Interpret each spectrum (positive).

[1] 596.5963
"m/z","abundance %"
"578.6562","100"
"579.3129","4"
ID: Composition C38H78NO3+; not identified further. A better scan would help confirm this. Much of the strong signal is not assigned to this ion. RT 3752 s.

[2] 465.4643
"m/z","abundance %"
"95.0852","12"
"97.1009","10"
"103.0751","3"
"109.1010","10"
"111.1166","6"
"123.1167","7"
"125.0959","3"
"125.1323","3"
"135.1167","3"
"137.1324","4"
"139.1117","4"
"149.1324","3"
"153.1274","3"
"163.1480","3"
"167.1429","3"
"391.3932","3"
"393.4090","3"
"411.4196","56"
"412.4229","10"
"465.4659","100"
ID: Ion formula probably C31H61O2+. This ion alone may not settle the call. RT 3759 s.

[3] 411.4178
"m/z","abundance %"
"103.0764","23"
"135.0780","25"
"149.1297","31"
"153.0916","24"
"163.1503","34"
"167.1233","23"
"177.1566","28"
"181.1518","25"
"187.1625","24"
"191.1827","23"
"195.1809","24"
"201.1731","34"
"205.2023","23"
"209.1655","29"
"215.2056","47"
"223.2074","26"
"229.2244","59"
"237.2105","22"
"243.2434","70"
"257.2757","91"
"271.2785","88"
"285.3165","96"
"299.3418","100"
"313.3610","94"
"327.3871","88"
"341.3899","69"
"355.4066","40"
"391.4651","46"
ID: Ion formula probably C27H55O2+. A better scan would help confirm this. Much of the strong signal is not assigned to this ion. RT 3761 s.

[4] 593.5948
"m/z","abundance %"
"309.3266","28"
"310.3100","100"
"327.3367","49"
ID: Likely CCCCCCCCCCCCCCCCCC(=O)NCCNC(=O)CCCCCCCCCCCCCCCCC or a close isomer (C38H76N2O2, [M+H]+). Likely class: Fatty Acyls. RT 3764 s.
Ranked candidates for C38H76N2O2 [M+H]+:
- CCCCCCCCCCCCCCCCCC(=O)NCCNC(=O)CCCCCCCCCCCCCCCCC: 75%
- none of these: 25%

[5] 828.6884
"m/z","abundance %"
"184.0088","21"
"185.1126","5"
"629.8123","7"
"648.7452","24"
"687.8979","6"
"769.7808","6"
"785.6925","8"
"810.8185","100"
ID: Ion formula probably C48H94NO9+. A better scan would help confirm this. Much of the strong signal is not assigned to this ion. RT 3766 s.

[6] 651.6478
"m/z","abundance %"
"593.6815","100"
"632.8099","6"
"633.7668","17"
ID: Likely inorganic or metal-containing ion. A better scan would help confirm this. RT 3767 s.

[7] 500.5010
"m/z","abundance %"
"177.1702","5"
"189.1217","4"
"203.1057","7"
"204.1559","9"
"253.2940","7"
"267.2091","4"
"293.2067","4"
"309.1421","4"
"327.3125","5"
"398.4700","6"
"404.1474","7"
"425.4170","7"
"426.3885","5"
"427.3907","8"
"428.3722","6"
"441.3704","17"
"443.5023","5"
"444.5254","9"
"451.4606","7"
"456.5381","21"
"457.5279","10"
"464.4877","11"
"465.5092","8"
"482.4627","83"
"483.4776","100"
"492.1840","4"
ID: Ion formula probably C31H66NO3+. RT 3767 s.

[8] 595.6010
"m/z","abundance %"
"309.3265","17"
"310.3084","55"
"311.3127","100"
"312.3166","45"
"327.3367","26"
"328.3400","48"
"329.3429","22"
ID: Ion formula probably C38H77N2O2+. The selected precursor is its M+2 isotope peak. RT 3770 s.

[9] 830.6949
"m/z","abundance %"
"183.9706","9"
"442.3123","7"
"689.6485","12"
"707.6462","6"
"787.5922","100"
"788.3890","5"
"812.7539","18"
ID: Composition C48H97NO7P+; not identified further. A better scan would help confirm this. Much of the strong signal is not assigned to this ion. RT 3771 s.

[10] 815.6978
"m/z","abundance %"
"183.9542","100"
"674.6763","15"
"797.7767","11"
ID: Ion formula probably C47H96N2O6P+. A better scan would help confirm this. RT 3774 s.

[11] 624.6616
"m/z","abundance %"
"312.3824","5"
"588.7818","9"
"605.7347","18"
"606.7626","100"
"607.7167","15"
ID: Composition C41H86NO2+; not identified further. A better scan would help confirm this. RT 3780 s.

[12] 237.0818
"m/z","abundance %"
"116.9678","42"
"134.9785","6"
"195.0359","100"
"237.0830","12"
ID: Reads as calcium adduct ion (CaC8H21O3S+). RT 3781 s.

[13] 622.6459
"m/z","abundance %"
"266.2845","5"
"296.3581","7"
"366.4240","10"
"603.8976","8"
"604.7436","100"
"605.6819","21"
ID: Composition C41H84NO2+; not identified further. A better scan would help confirm this. RT 3783 s.

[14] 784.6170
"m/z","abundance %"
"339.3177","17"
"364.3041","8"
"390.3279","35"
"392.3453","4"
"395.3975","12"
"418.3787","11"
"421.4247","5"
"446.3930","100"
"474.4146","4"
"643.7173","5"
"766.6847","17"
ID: Composition C45H87NO7P+; not identified further. A better scan would help confirm this. RT 3786 s.

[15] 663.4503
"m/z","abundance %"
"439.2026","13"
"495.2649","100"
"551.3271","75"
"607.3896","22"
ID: Likely Tris(2,4-di-tert-butylphenyl)phosphate, CC(C)(C)c1ccc(OP(=O)(Oc2ccc(C(C)(C)C)cc2C(C)(C)C)Oc2ccc(C(C)(C)C)cc2C(C)(C)C)c(C(C)(C)C)c1 or a close isomer (C42H63O4P, [M+H]+). Likely class: Organic phosphoric acids and derivatives. RT 3788 s.
Ranked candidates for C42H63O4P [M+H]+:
- Tris(2,4-di-tert-butylphenyl)phosphate, CC(C)(C)c1ccc(OP(=O)(Oc2ccc(C(C)(C)C)cc2C(C)(C)C)Oc2ccc(C(C)(C)C)cc2C(C)(C)C)c(C(C)(C)C)c1: 40%
- tris(3,5-ditert-butylphenyl) phosphate, CC(C)(C)c1cc(OP(=O)(Oc2cc(C(C)(C)C)cc(C(C)(C)C)c2)Oc2cc(C(C)(C)C)cc(C(C)(C)C)c2)cc(C(C)(C)C)c1: 4%
- none of these: 56%

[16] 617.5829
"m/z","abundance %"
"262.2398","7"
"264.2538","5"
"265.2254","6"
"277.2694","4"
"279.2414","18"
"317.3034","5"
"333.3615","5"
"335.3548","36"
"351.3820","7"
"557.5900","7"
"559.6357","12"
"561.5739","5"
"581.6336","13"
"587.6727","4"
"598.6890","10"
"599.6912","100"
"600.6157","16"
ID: Ion formula probably C41H77O3+. A better scan would help confirm this. RT 3792 s.

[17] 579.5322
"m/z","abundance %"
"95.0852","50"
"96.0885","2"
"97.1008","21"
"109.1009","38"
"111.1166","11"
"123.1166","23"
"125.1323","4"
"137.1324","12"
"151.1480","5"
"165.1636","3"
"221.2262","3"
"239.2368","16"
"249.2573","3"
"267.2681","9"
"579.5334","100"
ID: Ion formula probably C37H71O4+. RT 3803 s.

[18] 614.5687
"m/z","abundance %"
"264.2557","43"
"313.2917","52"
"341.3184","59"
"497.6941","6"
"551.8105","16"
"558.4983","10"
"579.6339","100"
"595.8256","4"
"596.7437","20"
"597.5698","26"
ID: Ion formula probably C37H76NO5+. A better scan would help confirm this. Much of the strong signal is not assigned to this ion. RT 3805 s.

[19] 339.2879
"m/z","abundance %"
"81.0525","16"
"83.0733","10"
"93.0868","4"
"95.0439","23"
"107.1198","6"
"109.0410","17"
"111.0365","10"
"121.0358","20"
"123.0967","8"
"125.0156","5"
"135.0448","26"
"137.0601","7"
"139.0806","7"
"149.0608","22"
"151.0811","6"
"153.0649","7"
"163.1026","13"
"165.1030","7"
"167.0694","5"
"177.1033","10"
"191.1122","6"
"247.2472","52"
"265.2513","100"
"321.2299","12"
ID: Ion formula probably C21H39O3+. Much of the strong signal is not assigned to this ion. RT 3806 s.

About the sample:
Organism or sample type: Homo sapiens
MS platform: LTQ Orbitrap Velos
Treatment: icMERS-CoV infection
Time: 18 hours
Method: lipidomics, positive mode
Material: Calu-3 2B4 cells
Project: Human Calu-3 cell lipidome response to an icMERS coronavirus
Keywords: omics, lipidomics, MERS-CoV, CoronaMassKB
